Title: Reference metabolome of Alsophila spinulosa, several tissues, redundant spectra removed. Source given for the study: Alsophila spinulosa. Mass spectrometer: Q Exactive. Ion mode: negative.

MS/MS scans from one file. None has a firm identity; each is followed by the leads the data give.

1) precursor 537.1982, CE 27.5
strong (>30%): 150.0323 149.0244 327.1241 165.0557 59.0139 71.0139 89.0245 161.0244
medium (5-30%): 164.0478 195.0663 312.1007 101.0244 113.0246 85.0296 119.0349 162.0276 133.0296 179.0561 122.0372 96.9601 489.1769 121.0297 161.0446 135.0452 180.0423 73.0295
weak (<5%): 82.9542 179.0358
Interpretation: Tentatively COc1cc(C(O)C(COC2OC(CO)C(O)C(O)C2O)Oc2ccc(C=CCO)cc2OC)ccc1O or a related isomer (C26H34O12, [M-H]-).

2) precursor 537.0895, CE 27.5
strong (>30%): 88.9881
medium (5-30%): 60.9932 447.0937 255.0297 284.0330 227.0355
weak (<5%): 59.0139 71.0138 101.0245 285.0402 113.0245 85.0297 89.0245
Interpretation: Fragment formulas: 447.0937 C21H19O11-, 227.0355 C13H7O4-, 88.9881 C2HO4-, 60.9932 CHO3-. Best ion formula, uncertain: C23H21O15-.

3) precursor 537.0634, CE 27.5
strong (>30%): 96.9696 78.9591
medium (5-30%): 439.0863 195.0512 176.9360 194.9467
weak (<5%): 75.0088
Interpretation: Reads as inorganic or metal-containing ion.

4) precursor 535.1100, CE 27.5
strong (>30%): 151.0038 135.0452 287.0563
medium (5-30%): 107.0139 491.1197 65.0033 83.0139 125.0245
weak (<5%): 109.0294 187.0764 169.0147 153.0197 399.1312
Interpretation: Fragments: 491.1197 C23H23O12-, 287.0563 C15H11O6-, 135.0452 C8H7O2-, 65.0033 C4HO-. Tentatively O=C(O)CC(=O)OCC1OC(Oc2cc(O)c3c(c2)OC(c2ccc(O)c(O)c2)CC3=O)C(O)C(O)C1O or a related isomer (C24H24O14, [M-H]-).
Structure candidates for C24H24O14 [M-H]-, most likely first: O=C(O)CC(=O)OCC1OC(Oc2cc(O)c3c(c2)OC(c2ccc(O)c(O)c2)CC3=O)C(O)C(O)C1O, p=32%; O=C(O)CC(=O)OCC1OC(Oc2cc(C3CC(=O)c4c(O)cc(O)cc4O3)ccc2O)C(O)C(O)C1O (in silico), p=6%; none of these, p=62%

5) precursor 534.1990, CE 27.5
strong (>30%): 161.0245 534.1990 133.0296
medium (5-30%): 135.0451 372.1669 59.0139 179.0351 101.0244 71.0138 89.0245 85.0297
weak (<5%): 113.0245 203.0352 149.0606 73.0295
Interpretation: Fragment formulas: 161.0245 C9H5O3-, 135.0451 C8H7O2-, 133.0296 C8H5O2-. Best ion formula, uncertain: C26H32NO11-.

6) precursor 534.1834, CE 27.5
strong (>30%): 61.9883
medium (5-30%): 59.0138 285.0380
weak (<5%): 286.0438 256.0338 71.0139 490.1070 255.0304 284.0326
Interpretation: Formula candidates: C26H33ClN3O5S-, score 0.09. Low-mass fragments fit 59.0138 C2H3O2-.

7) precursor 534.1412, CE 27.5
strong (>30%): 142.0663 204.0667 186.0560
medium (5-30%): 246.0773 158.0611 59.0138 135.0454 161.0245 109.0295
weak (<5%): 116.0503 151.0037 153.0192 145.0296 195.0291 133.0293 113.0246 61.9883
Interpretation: Formula candidates: C28H24NO10-, score 0.84. If right, neutral C28H25NO10, [M-H]-. Low-mass fragments fit 142.0663 C10H8N-, 109.0295 C6H5O2-, 59.0138 C2H3O2-.

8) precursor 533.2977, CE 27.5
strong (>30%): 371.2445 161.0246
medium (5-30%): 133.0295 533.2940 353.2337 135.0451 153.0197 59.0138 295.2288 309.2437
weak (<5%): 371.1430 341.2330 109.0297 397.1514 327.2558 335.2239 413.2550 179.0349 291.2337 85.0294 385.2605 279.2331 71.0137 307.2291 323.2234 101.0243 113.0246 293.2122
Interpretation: Formula candidates: C27H41N4O7-, score 0.22. Precursor loses C6H10O5 to 371.2445, C6H12O6 to 353.2337. Low-mass fragments fit 59.0138 C2H3O2-.

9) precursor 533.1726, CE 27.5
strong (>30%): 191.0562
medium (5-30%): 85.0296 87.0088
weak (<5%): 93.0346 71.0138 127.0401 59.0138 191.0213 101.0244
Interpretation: Best ion formula, uncertain: C19H33O17-.

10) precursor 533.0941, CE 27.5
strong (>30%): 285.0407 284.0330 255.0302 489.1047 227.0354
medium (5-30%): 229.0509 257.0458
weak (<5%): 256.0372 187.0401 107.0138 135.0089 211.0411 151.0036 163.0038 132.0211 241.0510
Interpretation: Tentatively UNII-Y21Y84KXUM, O=C(O)CC(=O)OCC1OC(Oc2c(-c3ccc(O)cc3)oc3cc(O)cc(O)c3c2=O)C(O)C(O)C1O or a related isomer (C24H22O14, [M-H]-).
Structure candidates for C24H22O14 [M-H]-, most likely first: UNII-Y21Y84KXUM, O=C(O)CC(=O)OCC1OC(Oc2c(-c3ccc(O)cc3)oc3cc(O)cc(O)c3c2=O)C(O)C(O)C1O, p=35%; O=C(O)CC(=O)OC1C(CO)OC(Oc2c(-c3ccc(O)cc3)oc3cc(O)cc(O)c3c2=O)C(O)C1O, p=8%; O=C(O)CC(=O)OC1C(O)C(CO)OC(Oc2c(-c3ccc(O)cc3)oc3cc(O)cc(O)c3c2=O)C1O, p=7%; none of these, p=50%

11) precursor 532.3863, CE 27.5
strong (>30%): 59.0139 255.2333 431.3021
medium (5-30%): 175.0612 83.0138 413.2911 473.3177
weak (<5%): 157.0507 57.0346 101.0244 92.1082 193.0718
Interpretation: Formula candidates: C28H54NO8-, score 0.70. If right, neutral C26H51NO6, [M+CH3COO]-. Low-mass fragments fit 83.0138 C4H3O2-, 59.0139 C2H3O2-.

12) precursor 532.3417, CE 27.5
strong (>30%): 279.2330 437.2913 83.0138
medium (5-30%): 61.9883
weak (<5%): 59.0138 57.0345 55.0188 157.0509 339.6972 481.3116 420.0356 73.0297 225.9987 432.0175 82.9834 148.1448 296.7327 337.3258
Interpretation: Formula candidates: C27H51NO7P-, score 0.78; C26H50N3O6S-, score 0.09. If right, neutral C27H52NO7P, [M-H]-. Assuming C27H51NO7P-: main product ions: 279.2330 C18H31O2-, 83.0138 C4H3O2-.

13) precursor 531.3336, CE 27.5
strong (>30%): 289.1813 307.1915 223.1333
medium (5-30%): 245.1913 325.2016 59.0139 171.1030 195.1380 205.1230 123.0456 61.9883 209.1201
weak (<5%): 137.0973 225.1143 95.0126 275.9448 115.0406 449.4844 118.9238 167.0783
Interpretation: Main product ions: 307.1915 C18H27O4-, 289.1813 C18H25O3-, 245.1913 C17H25O-, 223.1333 C13H19O3-. Ion C31H47O7-, likely [M-H]- of C31H48O7; structure open.

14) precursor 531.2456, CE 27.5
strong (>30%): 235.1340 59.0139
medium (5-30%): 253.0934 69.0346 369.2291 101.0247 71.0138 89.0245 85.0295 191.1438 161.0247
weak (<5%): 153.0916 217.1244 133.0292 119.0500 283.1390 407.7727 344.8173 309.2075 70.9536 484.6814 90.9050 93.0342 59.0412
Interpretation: Peaks explained: 253.0934 C9H17O8-, 235.1340 C14H19O3-, 69.0346 C4H5O-, 59.0139 C2H3O2-. Best ion formula, uncertain: C25H39O12-.

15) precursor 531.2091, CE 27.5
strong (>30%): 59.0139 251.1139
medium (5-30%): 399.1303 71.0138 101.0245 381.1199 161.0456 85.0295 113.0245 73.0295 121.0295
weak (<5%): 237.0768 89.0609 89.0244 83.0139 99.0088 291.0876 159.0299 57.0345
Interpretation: Best ion formula, uncertain: C24H35O13-.
